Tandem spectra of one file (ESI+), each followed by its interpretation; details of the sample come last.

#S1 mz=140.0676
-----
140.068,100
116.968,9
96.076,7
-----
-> Ion formula probably C5H11NNaO2+. Another ion of the same compound would help confirm this. Elutes at 10.3 min.

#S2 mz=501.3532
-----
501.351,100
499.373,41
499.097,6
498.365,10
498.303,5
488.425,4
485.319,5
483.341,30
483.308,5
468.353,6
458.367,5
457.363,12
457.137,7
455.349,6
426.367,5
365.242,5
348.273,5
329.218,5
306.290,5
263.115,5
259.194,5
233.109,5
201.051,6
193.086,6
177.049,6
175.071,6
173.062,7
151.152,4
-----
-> Ion formula probably C31H49O5+. A better scan would help confirm this. Elutes at 10.4 min.

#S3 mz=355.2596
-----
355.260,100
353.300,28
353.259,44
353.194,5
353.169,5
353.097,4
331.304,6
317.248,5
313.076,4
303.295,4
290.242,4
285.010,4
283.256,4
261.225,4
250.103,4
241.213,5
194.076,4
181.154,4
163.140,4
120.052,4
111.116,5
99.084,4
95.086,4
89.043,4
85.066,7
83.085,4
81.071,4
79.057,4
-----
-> The ion is C22H36NaO2+. Another ion of the same compound would help confirm this. Elutes at 10.5 min.

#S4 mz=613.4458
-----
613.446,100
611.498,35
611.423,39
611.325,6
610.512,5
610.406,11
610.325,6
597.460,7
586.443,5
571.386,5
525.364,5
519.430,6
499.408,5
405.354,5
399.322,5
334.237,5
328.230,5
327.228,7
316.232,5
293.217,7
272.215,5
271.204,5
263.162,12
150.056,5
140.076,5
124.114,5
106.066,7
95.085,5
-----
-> Ion formula probably C38H61O6+. A better scan would help confirm this. Elutes at 10.6 min.

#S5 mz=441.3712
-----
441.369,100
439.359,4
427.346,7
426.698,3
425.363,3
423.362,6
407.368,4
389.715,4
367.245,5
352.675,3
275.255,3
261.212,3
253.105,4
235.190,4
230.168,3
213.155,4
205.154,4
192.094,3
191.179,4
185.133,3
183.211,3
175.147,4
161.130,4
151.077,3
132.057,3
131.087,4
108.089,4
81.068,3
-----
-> Ion formula probably C30H49O2+. Elutes at 11.0 min.

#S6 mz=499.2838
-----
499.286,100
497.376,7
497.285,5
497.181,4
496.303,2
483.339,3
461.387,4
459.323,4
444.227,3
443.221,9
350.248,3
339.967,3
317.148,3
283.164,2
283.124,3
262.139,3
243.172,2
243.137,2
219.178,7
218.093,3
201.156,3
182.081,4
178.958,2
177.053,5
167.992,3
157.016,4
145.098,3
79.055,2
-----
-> Neutral losses: C4H8 to 443.221. By mass alone: 79.055 C6H7+. Formula: undetermined. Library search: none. Elutes at 11.1 min.

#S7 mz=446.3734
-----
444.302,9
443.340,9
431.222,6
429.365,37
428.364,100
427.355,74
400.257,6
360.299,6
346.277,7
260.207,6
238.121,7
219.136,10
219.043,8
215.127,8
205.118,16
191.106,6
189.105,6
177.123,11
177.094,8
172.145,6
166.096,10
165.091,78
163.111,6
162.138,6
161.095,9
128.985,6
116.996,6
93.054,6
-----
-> Neutral losses: H2O to 428.364. Formula candidates: C27H48N3O2+, score 0.80. The first would be C27H47N3O2 as [M+H]+. Under C27H48N3O2+: fragment formulas: 428.364 C27H46N3O+, 360.299 C22H38N3O+, 238.121 C16H16NO+, 219.136 C14H19O2+, 191.106 C12H15O2+, 172.145 C8H18N3O+, 165.091 C10H13O2+, 163.111 C11H15O+, 161.095 C11H13O+. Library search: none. Elutes at 11.1 min.

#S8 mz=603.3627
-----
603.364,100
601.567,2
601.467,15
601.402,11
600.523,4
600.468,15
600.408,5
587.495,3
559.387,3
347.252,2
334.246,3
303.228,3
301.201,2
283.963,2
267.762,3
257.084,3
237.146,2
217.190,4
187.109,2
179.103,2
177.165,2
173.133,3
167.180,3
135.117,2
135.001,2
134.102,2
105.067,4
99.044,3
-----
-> By mass alone: 167.180 C12H23+, 135.117 C10H15+. Formula: undetermined. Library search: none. Elutes at 11.3 min.

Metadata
Organism or sample type: Mus musculus
MS platform: maXis
Preparation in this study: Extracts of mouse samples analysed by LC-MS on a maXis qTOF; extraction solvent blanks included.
Title: Steatohepatitis progresses to cancer via immunosuppression of HCC
MassIVE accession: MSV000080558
